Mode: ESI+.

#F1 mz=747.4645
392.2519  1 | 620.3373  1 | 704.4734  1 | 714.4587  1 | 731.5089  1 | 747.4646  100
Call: Best ion formula, uncertain: C40H68NaO11+. A better scan would help confirm this. tR 189 s.

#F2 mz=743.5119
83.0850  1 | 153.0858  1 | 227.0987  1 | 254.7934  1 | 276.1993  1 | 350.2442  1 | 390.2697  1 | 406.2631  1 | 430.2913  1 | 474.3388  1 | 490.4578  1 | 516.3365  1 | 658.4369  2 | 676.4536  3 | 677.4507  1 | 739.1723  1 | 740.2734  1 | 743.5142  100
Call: Best ion formula, uncertain: C40H72NO11+. What was isolated is the M+1 isotope of that ion. (p = 0.67). tR 192 s.

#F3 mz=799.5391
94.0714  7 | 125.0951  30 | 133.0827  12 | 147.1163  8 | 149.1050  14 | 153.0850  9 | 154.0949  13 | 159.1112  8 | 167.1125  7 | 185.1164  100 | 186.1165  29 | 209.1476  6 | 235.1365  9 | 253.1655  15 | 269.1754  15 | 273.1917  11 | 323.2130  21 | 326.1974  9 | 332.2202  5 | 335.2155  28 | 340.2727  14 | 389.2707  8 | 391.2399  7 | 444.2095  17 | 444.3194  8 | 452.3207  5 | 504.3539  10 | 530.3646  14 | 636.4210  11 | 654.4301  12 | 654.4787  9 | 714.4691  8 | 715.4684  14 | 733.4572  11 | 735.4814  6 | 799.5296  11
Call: Best ion formula, uncertain: C43H76NO12+. What was isolated is the M+1 isotope of that ion. (p = 0.51). tR 195 s.

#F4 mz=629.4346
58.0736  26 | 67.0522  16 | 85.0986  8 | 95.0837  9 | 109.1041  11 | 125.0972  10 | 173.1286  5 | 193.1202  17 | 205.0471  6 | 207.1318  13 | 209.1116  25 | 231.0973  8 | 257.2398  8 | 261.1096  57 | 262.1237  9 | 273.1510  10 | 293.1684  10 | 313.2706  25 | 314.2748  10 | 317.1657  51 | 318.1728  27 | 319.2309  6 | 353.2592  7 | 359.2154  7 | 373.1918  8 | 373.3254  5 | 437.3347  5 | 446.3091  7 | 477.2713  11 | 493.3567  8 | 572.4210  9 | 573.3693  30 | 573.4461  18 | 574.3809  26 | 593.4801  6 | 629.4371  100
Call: Mass differences fit C4H8 to 573.3693. By mass alone: 125.0972 C8H13O+. tR 196 s.

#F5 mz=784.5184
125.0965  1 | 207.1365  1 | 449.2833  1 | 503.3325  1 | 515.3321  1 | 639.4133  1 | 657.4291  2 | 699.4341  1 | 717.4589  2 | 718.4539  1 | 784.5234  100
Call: Best ion formula, uncertain: C42H74NO12+. A better scan would help confirm this. (p = 0.80). tR 199 s.
Peak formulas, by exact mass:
  125.0965 C8H13O+
  207.1365 C13H19O2+
  503.3325 C30H47O6+
  639.4133 C35H59O10+
  657.4291 C39H61O8+
  699.4341 C37H63O12+ (C5H11N lost)
  717.4589 C41H65O10+ (CH9NO2 lost)
  718.4539 C40H64NO10+ (C2H10O2 lost)
  784.5234 C42H74NO12+ (precursor)

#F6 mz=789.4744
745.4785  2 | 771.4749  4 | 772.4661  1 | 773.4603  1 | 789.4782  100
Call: The ion is C42H70NaO12+. A better scan would help confirm this. tR 201 s.

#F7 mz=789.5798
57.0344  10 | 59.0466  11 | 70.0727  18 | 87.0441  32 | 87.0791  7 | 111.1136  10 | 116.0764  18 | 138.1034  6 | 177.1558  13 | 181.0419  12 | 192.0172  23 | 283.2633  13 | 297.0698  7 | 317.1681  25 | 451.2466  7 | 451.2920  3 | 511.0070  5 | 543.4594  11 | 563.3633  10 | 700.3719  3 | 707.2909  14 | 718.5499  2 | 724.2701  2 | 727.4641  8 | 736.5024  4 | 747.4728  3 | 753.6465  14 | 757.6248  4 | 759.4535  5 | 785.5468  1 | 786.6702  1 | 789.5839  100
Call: By mass alone: 87.0441 C4H7O2+, 57.0344 C3H5O+. tR 213 s.

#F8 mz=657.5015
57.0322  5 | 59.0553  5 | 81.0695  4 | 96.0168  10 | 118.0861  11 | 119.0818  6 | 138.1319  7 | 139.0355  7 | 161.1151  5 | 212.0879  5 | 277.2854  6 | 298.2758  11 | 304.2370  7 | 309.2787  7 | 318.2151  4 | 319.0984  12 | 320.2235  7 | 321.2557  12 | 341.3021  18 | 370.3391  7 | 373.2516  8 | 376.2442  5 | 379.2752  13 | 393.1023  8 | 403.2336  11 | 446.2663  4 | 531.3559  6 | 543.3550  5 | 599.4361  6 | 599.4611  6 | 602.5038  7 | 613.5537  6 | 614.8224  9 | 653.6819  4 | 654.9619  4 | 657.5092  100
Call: By mass alone: 118.0861 C5H12NO2+, 57.0322 C3H5O+. tR 217 s.

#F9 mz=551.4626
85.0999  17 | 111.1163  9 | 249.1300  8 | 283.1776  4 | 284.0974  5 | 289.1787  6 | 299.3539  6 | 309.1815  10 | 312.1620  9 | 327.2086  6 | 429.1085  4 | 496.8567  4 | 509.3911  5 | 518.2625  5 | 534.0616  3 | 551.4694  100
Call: By mass alone: 111.1163 C8H15+, 85.0999 C6H13+. tR 218 s.

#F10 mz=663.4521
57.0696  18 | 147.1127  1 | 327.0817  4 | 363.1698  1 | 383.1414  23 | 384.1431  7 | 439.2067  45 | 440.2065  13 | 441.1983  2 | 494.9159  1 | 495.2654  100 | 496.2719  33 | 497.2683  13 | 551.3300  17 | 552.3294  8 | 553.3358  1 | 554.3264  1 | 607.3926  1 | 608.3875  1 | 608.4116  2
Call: Likely Tris(2,4-di-tert-butylphenyl)phosphate, CC(C)(C)c1ccc(OP(=O)(Oc2ccc(C(C)(C)C)cc2C(C)(C)C)Oc2ccc(C(C)(C)C)cc2C(C)(C)C)c(C(C)(C)C)c1 (C42H63O4P, [M+H]+). (p = 0.83). tR 224 s.
Peak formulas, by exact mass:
  57.0696 C4H9+ from *C(C)(C)C
  383.1414 C22H24O4P+
  495.2654 C30H40O4P+
  551.3300 C34H48O4P+
Ranked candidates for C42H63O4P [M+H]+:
  Tris(2,4-di-tert-butylphenyl)phosphate, CC(C)(C)c1ccc(OP(=O)(Oc2ccc(C(C)(C)C)cc2C(C)(C)C)Oc2ccc(C(C)(C)C)cc2C(C)(C)C)c(C(C)(C)C)c1 0.83
  other 0.17

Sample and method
Source: Antarctic bacteria
Acquired on: Agilent QTOF
Title: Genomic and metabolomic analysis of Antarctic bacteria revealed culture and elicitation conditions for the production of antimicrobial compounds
